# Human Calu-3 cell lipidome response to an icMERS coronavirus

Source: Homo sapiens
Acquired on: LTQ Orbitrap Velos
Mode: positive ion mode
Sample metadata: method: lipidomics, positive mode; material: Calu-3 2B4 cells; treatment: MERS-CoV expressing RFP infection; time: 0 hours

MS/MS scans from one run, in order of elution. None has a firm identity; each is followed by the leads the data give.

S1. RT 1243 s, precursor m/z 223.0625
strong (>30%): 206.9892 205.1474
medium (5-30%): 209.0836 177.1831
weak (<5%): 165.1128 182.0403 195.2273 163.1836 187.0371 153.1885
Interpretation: Reads as siloxane background ion. A better scan would help confirm this.

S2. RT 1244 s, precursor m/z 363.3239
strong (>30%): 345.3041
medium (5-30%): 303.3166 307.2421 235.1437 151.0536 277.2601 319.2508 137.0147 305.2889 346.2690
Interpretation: Best ion formula, uncertain: C24H43O2+. A better scan would help confirm this. Much of the strong signal is not assigned to this ion.

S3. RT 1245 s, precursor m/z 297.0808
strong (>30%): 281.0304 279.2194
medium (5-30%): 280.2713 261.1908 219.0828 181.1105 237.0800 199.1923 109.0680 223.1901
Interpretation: Reads as siloxane background ion. A better scan would help confirm this.
